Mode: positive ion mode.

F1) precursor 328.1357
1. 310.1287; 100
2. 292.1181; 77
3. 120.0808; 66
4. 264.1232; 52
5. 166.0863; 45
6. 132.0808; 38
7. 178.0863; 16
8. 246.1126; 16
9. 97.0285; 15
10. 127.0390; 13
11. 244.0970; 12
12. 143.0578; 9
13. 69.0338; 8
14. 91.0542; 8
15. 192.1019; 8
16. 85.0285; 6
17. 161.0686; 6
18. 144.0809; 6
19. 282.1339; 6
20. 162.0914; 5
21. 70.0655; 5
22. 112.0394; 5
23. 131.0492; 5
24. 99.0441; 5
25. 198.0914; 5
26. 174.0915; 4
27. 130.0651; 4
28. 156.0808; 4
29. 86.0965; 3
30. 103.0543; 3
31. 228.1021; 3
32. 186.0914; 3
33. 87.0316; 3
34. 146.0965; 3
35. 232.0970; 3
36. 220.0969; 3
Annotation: C15H22NO7+; most likely C15H21NO7 as [M+H]+. No structure assigned. Estimated probability 0.73. Retention 64 s.
Annotated peaks: m/z 69.0338 C4H5O+ | m/z 70.0655 C4H8N+ | m/z 85.0285 C4H5O2+ | m/z 91.0542 C7H7+ | m/z 97.0285 C5H5O2+ | m/z 99.0441 C5H7O2+ | m/z 112.0394 C5H6NO2+ | m/z 120.0808 C8H10N+ | m/z 127.0390 C6H7O3+ | m/z 131.0492 C9H7O+ | m/z 132.0808 C9H10N+ | m/z 144.0809 C10H10N+ | m/z 162.0914 C10H12NO+ | m/z 166.0863 C9H12NO2+ | m/z 178.0863 C10H12NO2+ | m/z 192.1019 C11H14NO2+ | m/z 198.0914 C13H12NO+ | m/z 244.0970 C14H14NO3+ loss of CH8O4 | m/z 246.1126 C14H16NO3+ loss of CH6O4 | m/z 264.1232 C14H18NO4+ loss of CH2O2 + H2O | m/z 282.1339 C14H20NO5+ loss of CH2O2 | m/z 292.1181 C15H18NO5+ loss of 2 H2O | m/z 310.1287 C15H20NO6+ loss of H2O

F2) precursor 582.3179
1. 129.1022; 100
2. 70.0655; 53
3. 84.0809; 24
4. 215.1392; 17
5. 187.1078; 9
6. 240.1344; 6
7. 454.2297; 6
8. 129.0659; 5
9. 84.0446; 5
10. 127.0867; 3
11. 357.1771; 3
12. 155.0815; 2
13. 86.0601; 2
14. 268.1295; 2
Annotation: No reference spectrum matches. No formula scored well. By mass alone: 84.0809 C5H10N+, 84.0446 C4H6NO+, 70.0655 C4H8N+. Often a marker: 84.0809 (lysine or pipecolate immonium), 70.0655 (proline immonium); isomers are possible. Retention 65 s.

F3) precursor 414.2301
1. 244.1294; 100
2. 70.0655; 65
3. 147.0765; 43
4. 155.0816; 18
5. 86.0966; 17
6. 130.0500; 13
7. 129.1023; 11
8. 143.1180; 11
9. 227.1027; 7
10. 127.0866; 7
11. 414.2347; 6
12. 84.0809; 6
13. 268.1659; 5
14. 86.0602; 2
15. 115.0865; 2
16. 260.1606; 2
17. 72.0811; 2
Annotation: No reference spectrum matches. No formula scored well. By mass alone: 130.0500 C5H8NO3+, 86.0966 C5H12N+, 84.0809 C5H10N+, 70.0655 C4H8N+. Often a marker: 86.0966 (leucine or isoleucine immonium), 70.0655 (proline immonium); isomers are possible. Retention 67 s.

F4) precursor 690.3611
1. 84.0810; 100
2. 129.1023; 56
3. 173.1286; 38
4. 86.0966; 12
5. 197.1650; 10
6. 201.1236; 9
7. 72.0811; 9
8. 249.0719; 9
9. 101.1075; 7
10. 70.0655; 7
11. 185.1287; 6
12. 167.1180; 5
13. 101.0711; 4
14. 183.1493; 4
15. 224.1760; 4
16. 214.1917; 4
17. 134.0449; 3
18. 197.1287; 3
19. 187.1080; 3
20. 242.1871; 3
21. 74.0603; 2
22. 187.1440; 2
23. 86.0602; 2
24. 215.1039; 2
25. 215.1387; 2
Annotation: Best ion formula, uncertain: C29H52N7O12+. Estimated probability 0.69. Retention 68 s.
Annotated peaks: m/z 70.0655 C4H8N+ | m/z 72.0811 C4H10N+ | m/z 84.0810 C5H10N+ | m/z 86.0966 C5H12N+ | m/z 101.0711 C4H9N2O+ | m/z 101.1075 C5H13N2+ | m/z 129.1023 C6H13N2O+ | m/z 167.1180 C9H15N2O+ | m/z 173.1286 C8H17N2O2+ | m/z 183.1493 C10H19N2O+ | m/z 185.1287 C9H17N2O2+ | m/z 197.1650 C11H21N2O+ | m/z 201.1236 C9H17N2O3+ | m/z 214.1917 C11H24N3O+ | m/z 224.1760 C12H22N3O+

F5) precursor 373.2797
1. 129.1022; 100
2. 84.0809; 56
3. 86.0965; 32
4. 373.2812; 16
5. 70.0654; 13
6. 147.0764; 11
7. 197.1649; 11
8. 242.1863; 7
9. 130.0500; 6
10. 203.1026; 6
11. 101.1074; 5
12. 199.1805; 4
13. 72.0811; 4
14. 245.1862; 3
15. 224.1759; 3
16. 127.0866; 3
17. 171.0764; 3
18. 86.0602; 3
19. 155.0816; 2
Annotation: [M+H]+ of C18H36N4O4; a weak lead is Lys-Ile-Leu, CCC(C)C(NC(=O)C(N)CCCCN)C(=O)NC(CC(C)C)C(=O)O or something close to it. Class: Polypeptides. Estimated probability 0.52. Retention 71 s.
Annotated peaks: m/z 70.0654 C4H8N+ | m/z 84.0809 C5H10N+ | m/z 86.0965 C5H12N+ | m/z 101.1074 C5H13N2+ | m/z 129.1022 C6H13N2O+ | m/z 130.0500 C5H8NO3+ | m/z 147.0764 C5H11N2O3+ | m/z 197.1649 C11H21N2O+ | m/z 199.1805 C11H23N2O+ | m/z 203.1026 C8H15N2O4+ | m/z 242.1863 C12H24N3O2+ | m/z 373.2812 precursor

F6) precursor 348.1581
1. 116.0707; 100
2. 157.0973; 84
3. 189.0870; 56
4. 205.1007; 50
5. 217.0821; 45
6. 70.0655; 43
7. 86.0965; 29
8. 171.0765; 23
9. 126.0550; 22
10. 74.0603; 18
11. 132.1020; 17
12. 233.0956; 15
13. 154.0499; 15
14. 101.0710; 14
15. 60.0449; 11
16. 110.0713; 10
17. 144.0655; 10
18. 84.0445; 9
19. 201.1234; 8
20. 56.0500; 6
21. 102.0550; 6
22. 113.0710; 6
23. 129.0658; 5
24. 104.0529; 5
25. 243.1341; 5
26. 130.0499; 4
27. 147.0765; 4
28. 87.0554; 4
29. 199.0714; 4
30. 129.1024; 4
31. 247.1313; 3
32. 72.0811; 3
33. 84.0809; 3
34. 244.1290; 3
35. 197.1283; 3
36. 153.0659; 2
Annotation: C14H26N3O5S+; most likely C14H25N3O5S as [M+H]+. No structure assigned. Class: Carboxylic acids and derivatives. This scan alone may not settle the call. Estimated probability 0.85. Retention 71 s.
Candidates for C14H25N3O5S [M+H]+, with the chance of each: Thr-Met-Pro, CSCCC(NC(=O)C(N)C(C)O)C(=O)N1CCCC1C(=O)O: 43% | not listed: 57%
Annotated peaks: m/z 56.0500 C3H6N+ | m/z 60.0449 C2H6NO+ | m/z 70.0655 C4H8N+ | m/z 74.0603 C3H8NO+ | m/z 84.0445 C4H6NO+ | m/z 86.0965 C5H12N+ | m/z 101.0710 C4H9N2O+ | m/z 102.0550 C4H8NO2+ | m/z 104.0529 C4H10NS+ | m/z 110.0713 C5H8N3+ | m/z 113.0710 C5H9N2O+ | m/z 116.0707 C5H10NO2+ | m/z 126.0550 C6H8NO2+ | m/z 129.0658 C5H9N2O2+ | m/z 132.1020 C6H14NO2+ | m/z 144.0655 C6H10NO3+ | m/z 154.0499 C7H8NO3+ | m/z 157.0973 C7H13N2O2+ | m/z 171.0765 C7H11N2O3+ | m/z 189.0870 C7H13N2O4+ | m/z 201.1234 C9H17N2O3+ | m/z 205.1007 C8H17N2O2S+ | m/z 217.0821 C8H13N2O5+ | m/z 233.0956 C9H17N2O3S+ | m/z 243.1341 C11H19N2O4+

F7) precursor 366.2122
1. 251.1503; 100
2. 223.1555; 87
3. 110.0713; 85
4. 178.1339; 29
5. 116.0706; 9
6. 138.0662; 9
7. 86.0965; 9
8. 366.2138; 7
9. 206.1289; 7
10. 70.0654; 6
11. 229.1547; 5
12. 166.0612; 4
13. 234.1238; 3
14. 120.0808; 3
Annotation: [M+H]+ of C17H27N5O4; a weak lead is CC(C)CC(N)C(=O)NC(Cc1cnc[nH]1)C(=O)N1CCCC1C(=O)O or something close to it. Estimated probability 0.52. Retention 71 s.
Candidates for C17H27N5O4 [M+H]+, with the chance of each: CC(C)CC(N)C(=O)NC(Cc1cnc[nH]1)C(=O)N1CCCC1C(=O)O: 39% | CCC(C)C(N)C(=O)NC(Cc1cnc[nH]1)C(=O)N1CCCC1C(=O)O: 17% | not listed: 44%
Annotated peaks: m/z 70.0654 C4H8N+ | m/z 86.0965 C5H12N+ | m/z 110.0713 C5H8N3+ | m/z 116.0706 C5H10NO2+ | m/z 138.0662 C6H8N3O+ | m/z 178.1339 C10H16N3+ | m/z 206.1289 C11H16N3O+ | m/z 223.1555 C11H19N4O+ | m/z 229.1547 C11H21N2O3+ | m/z 251.1503 C12H19N4O2+ | m/z 366.2138 precursor

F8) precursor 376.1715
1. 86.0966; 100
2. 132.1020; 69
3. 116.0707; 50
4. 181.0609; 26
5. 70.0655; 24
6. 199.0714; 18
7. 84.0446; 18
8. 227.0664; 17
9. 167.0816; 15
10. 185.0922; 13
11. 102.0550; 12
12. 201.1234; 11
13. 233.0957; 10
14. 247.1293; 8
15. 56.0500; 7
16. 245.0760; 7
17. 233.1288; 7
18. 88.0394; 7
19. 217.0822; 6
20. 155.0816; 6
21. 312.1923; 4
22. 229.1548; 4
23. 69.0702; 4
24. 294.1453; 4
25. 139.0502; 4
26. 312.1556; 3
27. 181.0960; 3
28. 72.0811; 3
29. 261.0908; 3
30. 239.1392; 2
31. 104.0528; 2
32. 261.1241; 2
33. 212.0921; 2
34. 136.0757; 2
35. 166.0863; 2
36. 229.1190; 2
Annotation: [M+H]+ of C15H25N3O8; a weak lead is Glu-Asp-Ile, CCC(C)C(NC(=O)C(CC(=O)O)NC(=O)C(N)CCC(=O)O)C(=O)O or something close to it. Class: Polypeptides. Estimated probability 0.51. Retention 74 s.
Candidates for C15H25N3O8 [M+H]+, with the chance of each: Glu-Asp-Ile, CCC(C)C(NC(=O)C(CC(=O)O)NC(=O)C(N)CCC(=O)O)C(=O)O: 27% | Glu-Asp-Leu, CC(C)CC(NC(=O)C(CC(=O)O)NC(=O)C(N)CCC(=O)O)C(=O)O: 8% | not listed: 65%
Annotated peaks: m/z 56.0500 C3H6N+ | m/z 70.0655 C4H8N+ | m/z 84.0446 C4H6NO+ | m/z 86.0966 C5H12N+ | m/z 88.0394 C3H6NO2+ | m/z 102.0550 C4H8NO2+ | m/z 116.0707 C5H10NO2+ | m/z 132.1020 C6H14NO2+ | m/z 155.0816 C7H11N2O2+ | m/z 167.0816 C8H11N2O2+ | m/z 181.0609 C8H9N2O3+ | m/z 185.0922 C8H13N2O3+ | m/z 199.0714 C8H11N2O4+ | m/z 201.1234 C9H17N2O3+ | m/z 217.0822 C8H13N2O5+ | m/z 227.0664 C9H11N2O5+ | m/z 233.1288 C13H17N2O2+ | m/z 245.0760 C9H13N2O6+ | m/z 247.1293 C10H19N2O5+

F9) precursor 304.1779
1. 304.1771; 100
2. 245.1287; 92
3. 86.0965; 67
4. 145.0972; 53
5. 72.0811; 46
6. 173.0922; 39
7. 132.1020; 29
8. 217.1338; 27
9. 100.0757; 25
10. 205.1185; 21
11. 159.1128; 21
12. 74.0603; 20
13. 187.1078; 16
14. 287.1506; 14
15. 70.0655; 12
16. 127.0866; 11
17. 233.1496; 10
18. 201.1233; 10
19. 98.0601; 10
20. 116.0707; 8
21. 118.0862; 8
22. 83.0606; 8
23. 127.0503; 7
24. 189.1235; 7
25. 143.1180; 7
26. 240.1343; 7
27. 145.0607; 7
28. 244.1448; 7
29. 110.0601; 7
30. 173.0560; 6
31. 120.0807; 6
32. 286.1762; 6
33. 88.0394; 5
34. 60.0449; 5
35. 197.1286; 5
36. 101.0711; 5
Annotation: Best ion formula, uncertain: C15H22N5O2+. Estimated probability 0.74. Retention 74 s.
Candidates for C15H21N5O2 [M+H]+, with the chance of each: N=C(N)NCCCC1NC(=O)C(Cc2ccccc2)NC1=O: 17% | not listed: 83%
Annotated peaks: m/z 60.0449 C2H6NO+ | m/z 70.0655 C4H8N+ | m/z 72.0811 C4H10N+ | m/z 74.0603 C3H8NO+ | m/z 83.0606 C4H7N2+ | m/z 86.0965 C5H12N+ | m/z 88.0394 C3H6NO2+ | m/z 98.0601 C5H8NO+ | m/z 100.0757 C5H10NO+ | m/z 101.0711 C4H9N2O+ | m/z 110.0601 C6H8NO+ | m/z 116.0707 C5H10NO2+ | m/z 118.0862 C5H12NO2+ | m/z 120.0807 C8H10N+ | m/z 127.0503 C5H7N2O2+ | m/z 127.0866 C6H11N2O+ | m/z 132.1020 C6H14NO2+ | m/z 143.1180 C7H15N2O+ | m/z 145.0972 C6H13N2O2+ | m/z 159.1128 C7H15N2O2+ | m/z 197.1286 C10H17N2O2+ | m/z 217.1338 C13H17N2O+ loss of C2H5N3O | m/z 244.1448 C14H18N3O+ loss of CH4N2O | m/z 245.1287 C14H17N2O2+ loss of CH5N3 | m/z 287.1506 C15H19N4O2+ loss of NH3 | m/z 304.1771 precursor

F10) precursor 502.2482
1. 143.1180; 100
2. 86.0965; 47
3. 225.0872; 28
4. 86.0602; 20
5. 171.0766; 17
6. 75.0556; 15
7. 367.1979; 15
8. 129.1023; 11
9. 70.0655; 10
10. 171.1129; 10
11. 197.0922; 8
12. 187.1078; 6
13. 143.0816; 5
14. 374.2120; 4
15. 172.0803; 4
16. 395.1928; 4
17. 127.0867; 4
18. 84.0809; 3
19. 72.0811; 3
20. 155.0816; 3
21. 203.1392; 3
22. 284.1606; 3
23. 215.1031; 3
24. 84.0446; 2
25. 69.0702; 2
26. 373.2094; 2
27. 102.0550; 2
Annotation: Best ion formula, uncertain: C21H36N5O9+. Estimated probability 0.53. Retention 75 s.
Annotated peaks: m/z 70.0655 C4H8N+ | m/z 75.0556 C2H7N2O+ | m/z 86.0602 C4H8NO+ | m/z 86.0965 C5H12N+ | m/z 129.1023 C6H13N2O+ | m/z 143.0816 C6H11N2O2+ | m/z 143.1180 C7H15N2O+ | m/z 171.0766 C7H11N2O3+ | m/z 171.1129 C8H15N2O2+ | m/z 187.1078 C8H15N2O3+ | m/z 197.0922 C9H13N2O3+ | m/z 225.0872 C10H13N2O4+

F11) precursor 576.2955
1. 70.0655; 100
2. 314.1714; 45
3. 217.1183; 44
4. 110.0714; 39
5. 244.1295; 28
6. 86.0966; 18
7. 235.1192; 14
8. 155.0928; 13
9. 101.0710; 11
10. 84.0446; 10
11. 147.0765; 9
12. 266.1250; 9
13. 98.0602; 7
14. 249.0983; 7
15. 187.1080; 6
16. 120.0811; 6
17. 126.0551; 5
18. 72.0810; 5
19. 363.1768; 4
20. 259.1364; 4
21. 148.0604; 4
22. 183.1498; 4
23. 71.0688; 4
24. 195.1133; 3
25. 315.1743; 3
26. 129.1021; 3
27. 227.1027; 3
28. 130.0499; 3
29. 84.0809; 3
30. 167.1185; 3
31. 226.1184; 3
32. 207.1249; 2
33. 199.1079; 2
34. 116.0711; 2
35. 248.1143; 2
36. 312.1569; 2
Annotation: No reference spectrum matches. No formula scored well. By mass alone: 120.0811 C8H10N+, 101.0710 C4H9N2O+, 86.0966 C5H12N+, 84.0446 C4H6NO+, 70.0655 C4H8N+. Often a marker: 86.0966 (leucine or isoleucine immonium), 70.0655 (proline immonium); isomers are possible. Retention 78 s.

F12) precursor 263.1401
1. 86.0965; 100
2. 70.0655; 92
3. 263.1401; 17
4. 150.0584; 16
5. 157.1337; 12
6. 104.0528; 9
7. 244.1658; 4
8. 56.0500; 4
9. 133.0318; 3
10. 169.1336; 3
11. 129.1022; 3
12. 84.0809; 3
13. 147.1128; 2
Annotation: C11H23N2O3S+; most likely C11H22N2O3S as [M+H]+. No structure assigned. Class: Carboxylic acids and derivatives. Estimated probability 0.95. Retention 79 s.
Candidates for C11H22N2O3S [M+H]+, with the chance of each: Leu-met, CSCCC(NC(=O)C(N)CC(C)C)C(=O)O: 17% | H-Ile-Met-OH, CCC(C)C(N)C(=O)NC(CCSC)C(=O)O: 7% | not listed: 76%
Annotated peaks: m/z 56.0500 C3H6N+ | m/z 70.0655 C4H8N+ | m/z 86.0965 C5H12N+ | m/z 104.0528 C4H10NS+ | m/z 150.0584 C5H12NO2S+ | m/z 157.1337 C8H17N2O+ | m/z 263.1401 precursor

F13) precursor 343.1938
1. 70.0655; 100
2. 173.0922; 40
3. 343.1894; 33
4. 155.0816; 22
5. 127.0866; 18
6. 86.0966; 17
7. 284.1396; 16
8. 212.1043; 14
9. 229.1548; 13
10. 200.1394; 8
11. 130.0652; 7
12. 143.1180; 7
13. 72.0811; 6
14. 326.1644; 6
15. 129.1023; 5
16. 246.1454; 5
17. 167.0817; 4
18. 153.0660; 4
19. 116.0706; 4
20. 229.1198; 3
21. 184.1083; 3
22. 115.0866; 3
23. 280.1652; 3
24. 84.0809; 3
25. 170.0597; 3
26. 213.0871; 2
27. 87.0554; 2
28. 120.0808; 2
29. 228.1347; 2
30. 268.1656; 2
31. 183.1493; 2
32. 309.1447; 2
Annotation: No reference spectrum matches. No formula scored well. By mass alone: 130.0652 C9H8N+, 86.0966 C5H12N+, 72.0811 C4H10N+, 70.0655 C4H8N+. Often a marker: 86.0966 (leucine or isoleucine immonium), 70.0655 (proline immonium); isomers are possible. Retention 81 s.

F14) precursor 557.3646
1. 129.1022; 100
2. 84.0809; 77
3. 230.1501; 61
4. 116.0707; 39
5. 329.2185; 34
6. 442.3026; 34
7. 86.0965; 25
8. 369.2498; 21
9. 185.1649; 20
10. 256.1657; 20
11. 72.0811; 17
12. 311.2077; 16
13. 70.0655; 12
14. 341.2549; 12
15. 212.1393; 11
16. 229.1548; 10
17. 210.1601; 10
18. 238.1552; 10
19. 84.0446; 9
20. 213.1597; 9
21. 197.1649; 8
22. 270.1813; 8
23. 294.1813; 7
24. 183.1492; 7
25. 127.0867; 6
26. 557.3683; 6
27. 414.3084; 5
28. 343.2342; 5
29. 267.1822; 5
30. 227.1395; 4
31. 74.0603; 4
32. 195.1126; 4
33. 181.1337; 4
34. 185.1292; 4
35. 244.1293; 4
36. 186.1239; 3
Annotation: [M+H]+ of C26H48N6O7; a weak lead is CCC(C)C(NC(=O)C(NC(=O)C(CCCCN)NC(=O)C(N)C(C)O)C(C)C)C(=O)N1CCCC1C(=O)O or something close to it. Estimated probability 0.51. Retention 85 s.
Candidates for C26H48N6O7 [M+H]+, with the chance of each: CCC(C)C(NC(=O)C(NC(=O)C(CCCCN)NC(=O)C(N)C(C)O)C(C)C)C(=O)N1CCCC1C(=O)O: 14% | not listed: 86%
Annotated peaks: m/z 70.0655 C4H8N+ | m/z 72.0811 C4H10N+ | m/z 74.0603 C3H8NO+ | m/z 84.0446 C4H6NO+ | m/z 84.0809 C5H10N+ | m/z 86.0965 C5H12N+ | m/z 116.0707 C5H10NO2+ | m/z 127.0867 C6H11N2O+ | m/z 129.1022 C6H13N2O+ | m/z 183.1492 C10H19N2O+ | m/z 185.1649 C10H21N2O+ | m/z 195.1126 C10H15N2O2+ | m/z 197.1649 C11H21N2O+ | m/z 210.1601 C11H20N3O+ | m/z 212.1393 C10H18N3O2+ | m/z 213.1597 C11H21N2O2+ | m/z 227.1395 C11H19N2O3+ | m/z 229.1548 C11H21N2O3+ | m/z 230.1501 C10H20N3O3+ | m/z 238.1552 C12H20N3O2+ | m/z 256.1657 C12H22N3O3+ | m/z 270.1813 C13H24N3O3+ | m/z 294.1813 C15H24N3O3+ | m/z 329.2185 C15H29N4O4+ | m/z 341.2549 C17H33N4O3+ | m/z 343.2342 C16H31N4O4+ | m/z 369.2498 C18H33N4O4+ | m/z 414.3084 C20H40N5O4+ | m/z 442.3026 C21H40N5O5+ | m/z 557.3683 precursor

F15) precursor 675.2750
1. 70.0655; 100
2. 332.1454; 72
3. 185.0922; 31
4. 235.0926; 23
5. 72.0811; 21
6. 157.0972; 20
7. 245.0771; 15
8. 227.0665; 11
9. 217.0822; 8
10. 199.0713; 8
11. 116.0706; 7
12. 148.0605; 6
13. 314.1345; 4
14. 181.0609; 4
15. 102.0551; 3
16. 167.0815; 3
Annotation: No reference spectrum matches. No formula scored well. By mass alone: 116.0706 C5H10NO2+, 72.0811 C4H10N+, 70.0655 C4H8N+. Often a marker: 70.0655 (proline immonium); isomers are possible. Retention 85 s.

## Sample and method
Species: Bacteroides thetaiotaomicron
MS platform: Q Exactive
Preparation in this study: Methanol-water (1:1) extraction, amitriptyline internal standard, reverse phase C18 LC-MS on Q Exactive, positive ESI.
Material: culture supernatant
Time: 12 h
Medium: diluted BHI
Method: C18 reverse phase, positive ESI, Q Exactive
Strain: VPI-5482
Setting: anaerobic
Dose: 50 uL
Extract: methanol-water (1:1)
Treatment: reference chemical mix
Project: Bacteroides thetaiotaomicron
